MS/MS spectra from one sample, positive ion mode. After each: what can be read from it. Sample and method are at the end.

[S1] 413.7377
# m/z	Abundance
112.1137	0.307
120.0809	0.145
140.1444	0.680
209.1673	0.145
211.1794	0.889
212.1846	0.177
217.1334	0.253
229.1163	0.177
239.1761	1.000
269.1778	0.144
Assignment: Low-mass fragments fit 140.1444 C9H18N+, 112.1137 C7H14N+. Formula: undetermined. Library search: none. Observed at 5.9 min.

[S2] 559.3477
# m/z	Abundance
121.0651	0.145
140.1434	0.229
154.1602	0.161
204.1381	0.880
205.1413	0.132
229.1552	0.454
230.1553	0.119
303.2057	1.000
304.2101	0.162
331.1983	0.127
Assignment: Ion formula probably C30H47N4O6+. Observed at 5.9 min.
Peak assignments: 121.0651 C8H9O+; 140.1434 C9H18N+; 154.1602 C10H20N+; 204.1381 C13H18NO+; 229.1552 C11H21N2O3+; 230.1553 C15H20NO+; 331.1983 C14H27N4O5+

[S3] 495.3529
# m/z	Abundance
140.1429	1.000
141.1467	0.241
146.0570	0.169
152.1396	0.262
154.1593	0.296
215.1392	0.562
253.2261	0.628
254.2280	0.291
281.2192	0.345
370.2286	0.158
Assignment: Low-mass fragments fit 154.1593 C10H20N+, 140.1429 C9H18N+. Formula: undetermined. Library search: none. Observed at 6.0 min.

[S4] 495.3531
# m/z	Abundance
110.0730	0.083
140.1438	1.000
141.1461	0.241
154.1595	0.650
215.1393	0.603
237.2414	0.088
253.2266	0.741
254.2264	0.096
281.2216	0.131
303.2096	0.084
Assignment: Low-mass fragments fit 154.1595 C10H20N+, 140.1438 C9H18N+. Formula: undetermined. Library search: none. Observed at 6.1 min.

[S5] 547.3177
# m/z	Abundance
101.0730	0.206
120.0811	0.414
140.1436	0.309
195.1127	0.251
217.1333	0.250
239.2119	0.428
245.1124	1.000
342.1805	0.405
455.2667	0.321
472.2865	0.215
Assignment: Precursor loses C2H5NO2 to 472.2865. Low-mass fragments fit 140.1436 C9H18N+, 101.0730 C4H9N2O+. Formula: undetermined. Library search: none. Observed at 6.1 min.

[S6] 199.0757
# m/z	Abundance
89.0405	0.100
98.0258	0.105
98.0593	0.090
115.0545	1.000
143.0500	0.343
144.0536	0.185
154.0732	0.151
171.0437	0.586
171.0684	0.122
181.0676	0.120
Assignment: Likely formula C13H10O2 ([M+H]+, ion C13H11O2+). Observed at 6.2 min.
Candidates for C13H10O2 [M+H]+, with the chance of each: 1-propa-1,2-dienylperoxynaphthalene, C=C=COOc1cccc2ccccc12 (14%); 6-prop-1-ynoxynaphthalen-1-ol, CC#COc1ccc2c(O)cccc2c1 (5%); other (81%)
Peak assignments: 89.0405 C7H5+; 115.0545 C9H7+ (loss of C4H4O2); 143.0500 C10H7O+ (loss of C3H4O); 171.0437 C11H7O2+ (loss of C2H4)

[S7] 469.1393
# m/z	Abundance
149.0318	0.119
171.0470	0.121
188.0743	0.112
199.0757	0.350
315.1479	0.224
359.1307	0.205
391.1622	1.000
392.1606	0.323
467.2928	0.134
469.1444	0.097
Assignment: Ion formula probably C22H26N2NaO6S+. This ion alone may not settle the call. Observed at 6.2 min.
Peak assignments: 149.0318 C5H6N2NaO2+; 391.1622 C21H24N2NaO4+ (loss of CH2O2S); 469.1444 C22H26N2NaO6S+ (precursor)

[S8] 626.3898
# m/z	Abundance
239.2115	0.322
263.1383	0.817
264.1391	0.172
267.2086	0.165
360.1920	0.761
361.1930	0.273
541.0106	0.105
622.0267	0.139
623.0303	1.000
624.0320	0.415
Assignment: Ion formula probably C34H52N5O6+. Observed at 6.2 min.
Peak assignments: 239.2115 C14H27N2O+

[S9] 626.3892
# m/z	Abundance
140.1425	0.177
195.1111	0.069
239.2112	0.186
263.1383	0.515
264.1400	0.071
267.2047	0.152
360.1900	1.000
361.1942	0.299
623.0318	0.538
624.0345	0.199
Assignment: Ion formula probably C34H52N5O6+. Observed at 6.3 min.
Peak assignments: 140.1425 C9H18N+; 239.2112 C14H27N2O+

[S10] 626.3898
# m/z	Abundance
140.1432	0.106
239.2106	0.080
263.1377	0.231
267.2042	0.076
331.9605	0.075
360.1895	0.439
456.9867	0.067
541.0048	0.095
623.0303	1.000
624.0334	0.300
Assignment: Ion formula probably C34H52N5O6+. Some main peaks are unassigned, so the spectrum may be mixed. Observed at 6.3 min.

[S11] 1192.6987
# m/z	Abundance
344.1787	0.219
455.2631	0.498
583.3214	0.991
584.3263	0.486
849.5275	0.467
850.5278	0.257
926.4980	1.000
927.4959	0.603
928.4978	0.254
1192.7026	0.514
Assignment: Ion formula probably C60H94N11O14+. Observed at 6.4 min.

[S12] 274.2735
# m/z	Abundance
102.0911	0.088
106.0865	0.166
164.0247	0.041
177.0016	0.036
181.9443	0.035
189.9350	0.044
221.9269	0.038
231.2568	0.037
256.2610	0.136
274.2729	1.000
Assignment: Ion formula probably C16H36NO2+. Observed at 6.4 min.

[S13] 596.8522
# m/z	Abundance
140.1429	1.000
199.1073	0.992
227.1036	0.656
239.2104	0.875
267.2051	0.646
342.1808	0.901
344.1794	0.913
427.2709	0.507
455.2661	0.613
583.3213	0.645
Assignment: Low-mass fragments fit 140.1429 C9H18N+. Formula: undetermined. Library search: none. Observed at 6.4 min.

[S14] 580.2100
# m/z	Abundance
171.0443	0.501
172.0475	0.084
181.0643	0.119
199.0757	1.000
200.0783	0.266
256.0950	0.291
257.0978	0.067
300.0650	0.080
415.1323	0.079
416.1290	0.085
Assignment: Ion formula probably C30H34N3O7S+. Observed at 6.4 min.

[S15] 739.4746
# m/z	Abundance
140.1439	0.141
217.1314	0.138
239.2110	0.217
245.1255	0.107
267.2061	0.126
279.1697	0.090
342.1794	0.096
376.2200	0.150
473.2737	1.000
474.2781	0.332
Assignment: Likely formula C40H62N6O7 ([M+H]+, ion C40H63N6O7+). Class: Polypeptides. Observed at 6.6 min.
Peak assignments: 140.1439 C9H18N+; 217.1314 C8H17N4O3+; 239.2110 C14H27N2O+; 245.1255 C9H17N4O4+; 376.2200 C15H30N5O6+

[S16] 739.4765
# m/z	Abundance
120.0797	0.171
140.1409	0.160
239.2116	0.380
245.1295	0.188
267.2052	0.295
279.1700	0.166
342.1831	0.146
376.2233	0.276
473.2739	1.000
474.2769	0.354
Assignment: Likely formula C40H62N6O7 ([M+H]+, ion C40H63N6O7+). Class: Polypeptides. Observed at 6.6 min.
Peak assignments: 120.0797 C8H10N+; 239.2116 C14H27N2O+; 245.1295 C14H17N2O2+

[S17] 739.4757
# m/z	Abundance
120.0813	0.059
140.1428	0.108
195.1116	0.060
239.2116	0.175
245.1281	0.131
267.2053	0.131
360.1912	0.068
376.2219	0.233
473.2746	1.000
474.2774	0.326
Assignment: Likely formula C40H62N6O7 ([M+H]+, ion C40H63N6O7+). Class: Polypeptides. Observed at 6.8 min.
Peak assignments: 120.0813 C8H10N+; 140.1428 C9H18N+; 239.2116 C14H27N2O+

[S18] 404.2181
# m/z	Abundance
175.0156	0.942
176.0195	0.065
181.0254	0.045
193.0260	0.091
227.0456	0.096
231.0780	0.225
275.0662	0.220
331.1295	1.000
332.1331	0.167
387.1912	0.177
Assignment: Ion formula probably C19H35NO6P+. Observed at 6.9 min.
Candidates for C19H31O6P [M+NH4]+, with the chance of each: CC(C)(C)c1ccc(OP2(=O)OCC(CO)(CO)CO2)c(C(C)(C)C)c1 (in silico) (16%); other (84%)
Peak assignments: 175.0156 C6H8O4P+; 181.0254 C5H10O5P+; 193.0260 C6H10O5P+; 231.0780 C10H16O4P+; 275.0662 C11H16O6P+; 331.1295 C15H24O6P+ (loss of C4H11N); 387.1912 C19H32O6P+ (loss of NH3)

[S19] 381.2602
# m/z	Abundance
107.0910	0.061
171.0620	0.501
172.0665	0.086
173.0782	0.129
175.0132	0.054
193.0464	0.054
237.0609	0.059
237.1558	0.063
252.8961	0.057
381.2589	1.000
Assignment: Formula: undetermined. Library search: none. Observed at 7.1 min.

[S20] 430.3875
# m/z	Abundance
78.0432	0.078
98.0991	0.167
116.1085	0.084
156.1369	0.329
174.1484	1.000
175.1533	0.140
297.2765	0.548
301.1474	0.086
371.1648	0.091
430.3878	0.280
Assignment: [M]+ of C25H52NO4; a weak lead is bis(2-hydroxyethyl)-methyl-(2-octadecanoyloxyethyl)azanium, CCCCCCCCCCCCCCCCCC(=O)OCC[N+](C)(CCO)CCO or something close to it. This scan alone may not settle the call. Observed at 7.8 min.
Candidates, with the chance of each: bis(2-hydroxyethyl)-methyl-(2-octadecanoyloxyethyl)azanium, CCCCCCCCCCCCCCCCCC(=O)OCC[N+](C)(CCO)CCO as [M]+ (51%); 2-(2-prop-2-enoxyethoxy)ethyl octadecanoate, C=CCOCCOCCOC(=O)CCCCCCCCCCCCCCCCC as [M+NH4]+ (3%); 2-[2-[2-(methylamino)ethoxy]ethoxy]ethyl octadecanoate, CCCCCCCCCCCCCCCCCC(=O)OCCOCCOCCNC as [M+H]+ (3%); other (43%)
Peak assignments: 116.1085 C6H14NO+; 174.1484 C9H20NO2+; 297.2765 C19H37O2+; 430.3878 C25H52NO4+ (precursor)

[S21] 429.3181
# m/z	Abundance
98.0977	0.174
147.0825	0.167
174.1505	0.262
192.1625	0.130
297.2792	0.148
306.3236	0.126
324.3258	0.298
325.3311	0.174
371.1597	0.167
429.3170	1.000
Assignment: Precursor loses C5H8O4 to 297.2792. Low-mass fragments fit 98.0977 C6H12N+. Formula: undetermined. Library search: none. Observed at 7.9 min.

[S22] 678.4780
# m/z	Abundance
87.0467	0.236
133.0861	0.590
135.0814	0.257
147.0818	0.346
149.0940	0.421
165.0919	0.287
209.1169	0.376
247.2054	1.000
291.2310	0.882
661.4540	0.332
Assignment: Likely formula C35H64O11 ([M+NH4]+, ion C35H68NO11+). Observed at 7.9 min.
Candidates for C35H64O11 [M+NH4]+, with the chance of each: CCCCCCCCCc1ccc(OCCOCCOCCOCCOCCOCCOCCOCCOCCOCCO)cc1 (27%); CCCCCCC(C)(C)c1ccc(OCCOCCOCCOCCOCCOCCOCCOCCOCCOCCO)cc1 (16%); CC(C)CC(C)CC(C)c1ccc(OCCOCCOCCOCCOCCOCCOCCOCCOCCOCCO)cc1 (4%); other (53%)
Peak assignments: 133.0861 C6H13O3+; 135.0814 C9H11O+; 147.0818 C10H11O+; 165.0919 C10H13O2+; 209.1169 C12H17O3+; 247.2054 C17H27O+; 291.2310 C19H31O2+; 661.4540 C35H65O11+ (loss of NH3)

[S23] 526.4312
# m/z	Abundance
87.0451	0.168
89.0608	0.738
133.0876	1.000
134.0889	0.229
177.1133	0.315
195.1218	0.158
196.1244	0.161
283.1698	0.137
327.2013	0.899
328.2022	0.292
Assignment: Likely formula C27H56O8 ([M+NH4]+, ion C27H60NO8+). Class: Organooxygen compounds. This scan alone may not settle the call. Observed at 8.2 min.
Candidates for C27H56O8 [M+NH4]+, with the chance of each: CCCCCCCCCCCCCOCCOCCOCCOCCOCCOCCOCCO (17%); CCCCCCCCCCCC(C)OCCOCCOCCOCCOCCOCCOCCO (in silico) (9%); other (74%)
Peak assignments: 87.0451 C4H7O2+; 195.1218 C8H19O5+; 327.2013 C14H31O8+

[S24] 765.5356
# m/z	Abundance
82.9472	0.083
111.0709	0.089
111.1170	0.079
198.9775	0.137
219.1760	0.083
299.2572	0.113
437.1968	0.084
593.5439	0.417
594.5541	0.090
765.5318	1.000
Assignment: Ion formula probably C38H78NaO13+. This ion alone may not settle the call. Observed at 8.3 min.

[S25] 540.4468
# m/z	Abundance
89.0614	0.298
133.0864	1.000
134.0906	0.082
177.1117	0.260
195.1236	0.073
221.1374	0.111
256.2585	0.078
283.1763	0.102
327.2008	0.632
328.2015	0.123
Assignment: Likely formula C28H58O8 ([M+NH4]+, ion C28H62NO8+). Observed at 8.4 min.
Candidates for C28H58O8 [M+NH4]+, with the chance of each: CCCCCCCCCCCCCCOCCOCCOCCOCCOCCOCCOCCO (36%); CCCCCCCCCCCCC(C)OCCOCCOCCOCCOCCOCCOCCO (in silico) (5%); other (59%)
Peak assignments: 195.1236 C8H19O5+; 283.1763 C12H27O7+; 327.2008 C14H31O8+

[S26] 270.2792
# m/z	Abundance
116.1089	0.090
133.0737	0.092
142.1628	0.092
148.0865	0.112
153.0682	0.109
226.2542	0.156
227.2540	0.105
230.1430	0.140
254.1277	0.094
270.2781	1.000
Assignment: Ion formula probably C17H36NO+. Observed at 8.6 min.

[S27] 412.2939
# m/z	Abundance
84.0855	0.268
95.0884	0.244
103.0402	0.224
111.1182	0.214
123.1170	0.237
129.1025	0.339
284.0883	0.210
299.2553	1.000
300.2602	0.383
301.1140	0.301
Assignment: Low-mass fragments fit 111.1182 C8H15+. Formula: undetermined. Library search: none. Observed at 8.6 min.

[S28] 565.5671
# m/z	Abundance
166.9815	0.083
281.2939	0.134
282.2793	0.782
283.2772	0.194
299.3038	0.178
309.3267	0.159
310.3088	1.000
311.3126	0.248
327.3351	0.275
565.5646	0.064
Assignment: Likely N-[2-(hexadecanoylamino)ethyl]octadecanamide, CCCCCCCCCCCCCCCCCC(=O)NCCNC(=O)CCCCCCCCCCCCCCC or a close isomer (C36H72N2O2, [M+H]+). Class: Fatty Acyls. Observed at 8.7 min.
Candidates for C36H72N2O2 [M+H]+, with the chance of each: N-[2-(hexadecanoylamino)ethyl]octadecanamide, CCCCCCCCCCCCCCCCCC(=O)NCCNC(=O)CCCCCCCCCCCCCCC (73%); other (27%)
Peak assignments: 281.2939 C18H37N2+; 282.2793 C18H36NO+; 283.2772 C17H35N2O+; 299.3038 C18H39N2O+; 309.3267 C20H41N2+; 310.3088 C20H40NO+; 327.3351 C20H43N2O+; 565.5646 C36H73N2O2+ (precursor)

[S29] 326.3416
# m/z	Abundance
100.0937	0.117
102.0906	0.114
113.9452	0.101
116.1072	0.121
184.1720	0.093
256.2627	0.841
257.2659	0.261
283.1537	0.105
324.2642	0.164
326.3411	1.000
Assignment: [M+H]+ of C21H43NO; a weak lead is amylamine-C16:0, CCCCCCCCCCCCCCCC(=O)NCCCCC or something close to it. Observed at 8.9 min.

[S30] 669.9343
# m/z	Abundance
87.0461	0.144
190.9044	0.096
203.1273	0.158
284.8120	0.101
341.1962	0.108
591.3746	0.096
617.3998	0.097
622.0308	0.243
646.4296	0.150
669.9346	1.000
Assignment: Low-mass fragments fit 87.0461 C4H7O2+. Formula: undetermined. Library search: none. Observed at 9.0 min.

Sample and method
Organism: Staphylococcus aureus
Acquired on: maxis
Study design: Untargeted metabolomics of two growth media, cation-adjusted Mueller-Hinton broth and RPMI, each with or without Staphylococcus aureus. The design compares culture against medium-only controls in each medium.
Preparation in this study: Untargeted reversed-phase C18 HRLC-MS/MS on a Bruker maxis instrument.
Sample: medium: RPMI
Dataset: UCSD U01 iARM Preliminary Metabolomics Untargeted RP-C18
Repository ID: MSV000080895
